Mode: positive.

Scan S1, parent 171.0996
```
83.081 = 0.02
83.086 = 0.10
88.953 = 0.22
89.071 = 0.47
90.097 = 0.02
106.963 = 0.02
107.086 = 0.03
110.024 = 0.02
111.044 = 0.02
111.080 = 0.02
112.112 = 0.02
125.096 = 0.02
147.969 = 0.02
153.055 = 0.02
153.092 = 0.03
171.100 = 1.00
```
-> No formula scored well. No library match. RT = 93 s

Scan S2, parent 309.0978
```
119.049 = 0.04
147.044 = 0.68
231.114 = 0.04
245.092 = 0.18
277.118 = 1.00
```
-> The ion is C15H17O7+. Much of the strong signal is not assigned to this ion. RT = 174 s

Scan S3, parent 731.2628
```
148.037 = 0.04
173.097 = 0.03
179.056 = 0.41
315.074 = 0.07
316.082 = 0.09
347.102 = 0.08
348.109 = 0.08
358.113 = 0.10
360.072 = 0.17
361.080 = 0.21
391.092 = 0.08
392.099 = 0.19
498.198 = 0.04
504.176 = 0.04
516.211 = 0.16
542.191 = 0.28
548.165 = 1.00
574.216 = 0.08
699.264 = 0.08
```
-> Formula candidates: C30H43N4O17+ (96% of fragment height). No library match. RT = 178 s

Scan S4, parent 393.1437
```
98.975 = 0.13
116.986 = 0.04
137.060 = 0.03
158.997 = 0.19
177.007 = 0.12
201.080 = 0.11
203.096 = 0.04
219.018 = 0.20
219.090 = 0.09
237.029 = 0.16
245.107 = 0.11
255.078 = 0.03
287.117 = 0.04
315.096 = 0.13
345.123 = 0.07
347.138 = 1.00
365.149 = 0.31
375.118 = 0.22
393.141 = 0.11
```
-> Neutral losses: CO to 365.149, CH2O2 to 347.138, C6H6 to 315.096. No formula scored well. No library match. RT = 126 s

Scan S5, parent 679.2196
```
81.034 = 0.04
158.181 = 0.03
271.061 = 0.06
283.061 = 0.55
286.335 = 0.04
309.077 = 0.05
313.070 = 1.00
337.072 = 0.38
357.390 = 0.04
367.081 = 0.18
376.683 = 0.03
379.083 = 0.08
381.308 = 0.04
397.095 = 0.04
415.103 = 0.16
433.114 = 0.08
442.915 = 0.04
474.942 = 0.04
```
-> Formula candidates: C39H35O11+ (70% of fragment height). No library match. RT = 177 s

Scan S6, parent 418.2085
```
83.049 = 0.12 (C5H7O+)
85.029 = 0.17 (C4H5O2+)
101.024 = 0.36 (C4H5O3+)
109.065 = 0.15 (C7H9O+)
121.102 = 0.07 (C9H13+)
127.039 = 0.04
135.081 = 0.03
137.060 = 0.13 (C8H9O2+)
139.112 = 0.19 (C9H15O+)
141.055 = 0.03
145.050 = 0.03
155.071 = 0.08 (C8H11O3+)
161.096 = 0.08 (C11H13O+)
163.076 = 0.08 (C10H11O2+)
163.112 = 0.09 (C11H15O+)
165.055 = 0.14 (C9H9O3+)
165.091 = 0.05 (C10H13O2+)
175.112 = 0.12 (C12H15O+)
179.107 = 0.31 (C11H15O2+)
193.123 = 0.07 (C12H17O2+)
221.118 = 1.00 (C13H17O3+)
239.128 = 0.59 (C13H19O4+)
```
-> Tentative composition C19H32NO9+. RT = 89 s

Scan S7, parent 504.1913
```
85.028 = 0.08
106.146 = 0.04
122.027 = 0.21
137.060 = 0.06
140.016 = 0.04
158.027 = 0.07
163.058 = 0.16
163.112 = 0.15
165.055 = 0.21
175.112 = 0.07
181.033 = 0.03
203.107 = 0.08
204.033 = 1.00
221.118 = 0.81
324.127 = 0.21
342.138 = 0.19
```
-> Neutral losses: C6H10O5 to 342.138, C6H12O6 to 324.127. Fragments with one fitting formula: 163.112 C11H15O+, 137.060 C8H9O2+, 85.028 C4H5O2+. Formula candidates: C22H34NO10S+ (91% of fragment height). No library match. RT = 114 s

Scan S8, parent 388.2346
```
80.095 = 0.03
85.028 = 0.07 (C4H5O2+)
87.045 = 0.03
89.060 = 0.17 (C4H9O2+)
91.055 = 0.03
95.086 = 0.04
105.070 = 0.07 (C8H9+)
107.086 = 0.06 (C8H11+)
119.086 = 0.39 (C9H11+)
121.102 = 0.06 (C9H13+)
131.086 = 0.16 (C10H11+)
133.086 = 0.07 (C6H13O3+)
133.101 = 0.36 (C10H13+)
145.101 = 0.15 (C11H13+)
147.117 = 0.15 (C11H15+)
149.133 = 0.07 (C11H17+)
167.107 = 0.04 (C10H15O2+)
173.133 = 0.27 (C13H17+)
175.148 = 1.00 (C13H19+)
191.143 = 0.86 (C13H19O+)
195.068 = 0.04
208.142 = 0.03
323.968 = 0.03
371.228 = 0.05
374.865 = 0.04
374.941 = 0.04
```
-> Tentative composition C19H34NO7+. Another ion of the same compound would help confirm this. RT = 115 s

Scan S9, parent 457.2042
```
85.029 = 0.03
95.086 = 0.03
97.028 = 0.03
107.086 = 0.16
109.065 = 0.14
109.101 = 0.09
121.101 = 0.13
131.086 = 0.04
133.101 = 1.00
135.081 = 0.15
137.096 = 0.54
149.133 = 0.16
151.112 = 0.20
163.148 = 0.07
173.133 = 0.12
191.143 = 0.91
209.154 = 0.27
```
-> Fragments with one fitting formula: 173.133 C13H17+, 163.148 C12H19+, 151.112 C10H15O+, 149.133 C11H17+, 137.096 C9H13O+, 135.081 C9H11O+, 133.101 C10H13+, 121.101 C9H13+, 109.101 C8H13+, 109.065 C7H9O+, 107.086 C8H11+. Formula candidates: C17H33N2O12+ (100% of fragment height); C26H33O5S+ (100% of fragment height). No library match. RT = 177 s

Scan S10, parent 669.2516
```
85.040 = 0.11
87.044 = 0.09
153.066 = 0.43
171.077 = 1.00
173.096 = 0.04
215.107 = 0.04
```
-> Fragments with one fitting formula: 171.077 C7H11N2O3+, 153.066 C7H9N2O2+, 87.044 C4H7O2+, 85.040 C3H5N2O+. Formula candidates: C30H41N2O15+ (89% of fragment height). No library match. RT = 197 s

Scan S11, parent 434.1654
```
85.029 = 0.07 (C4H5O2+)
198.077 = 0.04
236.092 = 0.11 (C12H14NO4+)
254.102 = 0.15 (C12H16NO5+)
272.113 = 1.00 (C12H18NO6+)
272.161 = 0.05
434.165 = 0.07 (precursor)
```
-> Tentative composition C18H28NO11+. RT = 32 s

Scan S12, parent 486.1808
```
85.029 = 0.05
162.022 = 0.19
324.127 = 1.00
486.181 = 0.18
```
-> Neutral losses: C6H10O5 to 324.127. Fragments with one fitting formula: 85.029 C4H5O2+. Formula candidates: C22H32NO9S+ (100% of fragment height). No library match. RT = 100 s

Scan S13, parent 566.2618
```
107.086 = 0.13 (C8H11+)
133.065 = 0.19 (C9H9O+)
145.029 = 0.04 (C9H5O2+)
147.117 = 0.07 (C11H15+)
163.039 = 1.00 (C9H7O3+)
181.050 = 0.05 (C9H9O4+)
189.128 = 0.34 (C13H17O+)
191.143 = 0.24 (C13H19O+)
207.138 = 0.11 (C13H19O2+)
307.082 = 0.05 (C15H15O7+)
325.091 = 0.05 (C15H17O8+)
```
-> [M+NH4]+ of C28H36O11; a weak lead is CC(=O)C=CC1=C(C)C(O)C(OC2OC(COC(=O)C=Cc3ccc(O)c(O)c3)C(O)C(O)C2O)CC1(C)C or something close to it. RT = 181 s.
Structure candidates for C28H36O11 [M+NH4]+, most likely first: CC(=O)C=CC1=C(C)C(O)C(OC2OC(COC(=O)C=Cc3ccc(O)c(O)c3)C(O)C(O)C2O)CC1(C)C: 27%; CC1=CC(=O)CC(C)(C)C1(O)C=CC(C)OC1OC(COC(=O)C=Cc2ccc(O)c(O)c2)C(O)C(O)C1O: 25%; something else: 48%

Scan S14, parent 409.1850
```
179.143 = 0.05 (C12H19O+)
203.053 = 0.47 (C6H12NaO6+)
381.189 = 1.00 (C18H30NaO7+ (CO lost))
```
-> C19H30NaO8+; most likely C19H30O8 as [M+Na]+. No structure assigned. Another ion of the same compound would help confirm this. RT = 150 s

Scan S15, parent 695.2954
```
122.060 = 0.11 (C7H8NO+)
124.075 = 0.03
136.076 = 0.12 (C8H10NO+)
138.092 = 0.09 (C8H12NO+)
140.071 = 0.09 (C7H10NO2+)
158.081 = 0.04 (C7H12NO3+)
164.071 = 0.32 (C9H10NO2+)
166.087 = 0.14 (C9H12NO2+)
172.040 = 0.12 (C10H6NO2+)
182.082 = 0.36 (C9H12NO3+)
190.050 = 0.12 (C10H8NO3+)
204.066 = 1.00 (C11H10NO3+)
285.122 = 0.12
299.139 = 0.04 (C17H19N2O3+)
301.119 = 0.11 (C16H17N2O4+)
303.134 = 0.20 (C16H19N2O4+)
319.130 = 0.04
320.132 = 0.08
321.144 = 0.04
325.118 = 0.32 (C18H17N2O4+)
343.132 = 0.09 (C23H19O3+)
357.144 = 0.09 (C19H21N2O5+)
506.193 = 0.08 (C27H28N3O7+)
```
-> C35H43N4O11+; most likely C35H42N4O11 as [M+H]+. No structure assigned. RT = 163 s

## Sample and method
Organism: Cucumis melo (melon)
Instrument: Q Exactive
Study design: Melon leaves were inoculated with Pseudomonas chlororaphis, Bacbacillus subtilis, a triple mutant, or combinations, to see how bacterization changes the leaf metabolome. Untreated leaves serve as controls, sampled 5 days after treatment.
Run details: time: 5 days; material: leaves; treatment: Bacillus subtilis 3610 alone
Study: bacterized leaves
